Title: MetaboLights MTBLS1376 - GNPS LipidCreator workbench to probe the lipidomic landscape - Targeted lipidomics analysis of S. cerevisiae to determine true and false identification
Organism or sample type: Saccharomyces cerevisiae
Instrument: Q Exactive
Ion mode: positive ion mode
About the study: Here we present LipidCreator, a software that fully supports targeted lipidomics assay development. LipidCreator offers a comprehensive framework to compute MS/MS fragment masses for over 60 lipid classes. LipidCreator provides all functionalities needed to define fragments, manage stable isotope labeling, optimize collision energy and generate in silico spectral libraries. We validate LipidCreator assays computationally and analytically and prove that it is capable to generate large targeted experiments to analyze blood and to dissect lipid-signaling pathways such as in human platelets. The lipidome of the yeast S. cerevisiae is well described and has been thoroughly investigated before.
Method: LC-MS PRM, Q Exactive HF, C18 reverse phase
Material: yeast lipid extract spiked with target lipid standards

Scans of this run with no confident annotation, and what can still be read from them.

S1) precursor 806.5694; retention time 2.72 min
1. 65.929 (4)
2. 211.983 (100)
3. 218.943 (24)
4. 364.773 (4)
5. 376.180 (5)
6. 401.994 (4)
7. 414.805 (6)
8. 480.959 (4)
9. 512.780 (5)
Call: Best ion formula, uncertain: C46H81NO8P+.

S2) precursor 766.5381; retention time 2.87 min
1. 71.086 (6) "C5H11+"
2. 89.060 (32)
3. 103.955 (5)
4. 120.041 (4)
5. 128.048 (5)
6. 131.070 (6) "C6H11O3+"
7. 133.086 (37)
8. 160.017 (5) "C5H7NO3P+"
9. 177.112 (20)
10. 211.974 (36)
11. 211.987 (100) "C8H5O5P+•"
12. 291.231 (10)
13. 317.247 (5) "C21H33O2+"
14. 347.717 (5)
15. 429.390 (5)
16. 464.168 (5)
17. 644.847 (5)
18. 656.324 (6)
Call: Best ion formula, uncertain: C43H77NO8P+.

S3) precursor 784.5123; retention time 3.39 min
1. 58.088 (3)
2. 62.060 (5) "C2H8NO+"
3. 211.971 (34)
4. 211.984 (100)
5. 273.953 (5)
6. 390.653 (4)
7. 392.821 (32)
8. 394.112 (5)
9. 406.180 (6)
10. 475.121 (4)
Call: Tentatively the lipid PS 36:4 (C42H74NO10P, [M+H]+).

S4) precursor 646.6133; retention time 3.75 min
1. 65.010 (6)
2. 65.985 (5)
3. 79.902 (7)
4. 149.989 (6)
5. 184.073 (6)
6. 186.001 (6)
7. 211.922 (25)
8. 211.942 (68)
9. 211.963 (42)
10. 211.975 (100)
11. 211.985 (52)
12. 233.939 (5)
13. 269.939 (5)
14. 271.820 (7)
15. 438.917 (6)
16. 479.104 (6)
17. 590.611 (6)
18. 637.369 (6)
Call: Reads as inorganic or metal-containing ion.

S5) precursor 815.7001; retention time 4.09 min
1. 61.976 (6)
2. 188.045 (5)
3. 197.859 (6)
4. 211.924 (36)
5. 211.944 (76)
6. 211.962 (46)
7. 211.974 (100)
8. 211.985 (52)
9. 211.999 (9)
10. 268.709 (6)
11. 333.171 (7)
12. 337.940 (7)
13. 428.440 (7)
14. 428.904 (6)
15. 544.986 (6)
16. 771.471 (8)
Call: Best ion formula, uncertain: C47H96N2O6P+. Some main peaks are unassigned, so the spectrum may be mixed.

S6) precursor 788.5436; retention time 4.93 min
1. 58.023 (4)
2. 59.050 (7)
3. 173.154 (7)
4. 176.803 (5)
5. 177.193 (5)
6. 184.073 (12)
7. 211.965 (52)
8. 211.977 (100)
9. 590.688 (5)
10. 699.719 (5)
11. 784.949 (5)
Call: Best ion formula, uncertain: C42H79NO10P+. Some main peaks are unassigned, so the spectrum may be mixed.

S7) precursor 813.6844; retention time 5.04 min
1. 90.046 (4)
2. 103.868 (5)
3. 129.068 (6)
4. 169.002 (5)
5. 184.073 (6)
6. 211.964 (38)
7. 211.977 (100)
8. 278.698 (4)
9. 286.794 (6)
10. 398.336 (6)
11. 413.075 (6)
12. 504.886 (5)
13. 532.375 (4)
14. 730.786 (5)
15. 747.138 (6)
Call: Best ion formula, uncertain: C47H94N2O6P+. Some main peaks are unassigned, so the spectrum may be mixed.

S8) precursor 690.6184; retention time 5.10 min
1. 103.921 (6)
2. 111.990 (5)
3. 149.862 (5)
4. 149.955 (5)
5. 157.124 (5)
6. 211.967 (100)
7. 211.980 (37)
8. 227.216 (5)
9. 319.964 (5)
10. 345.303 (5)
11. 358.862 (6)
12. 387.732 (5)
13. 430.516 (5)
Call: Reads as inorganic or metal-containing ion.
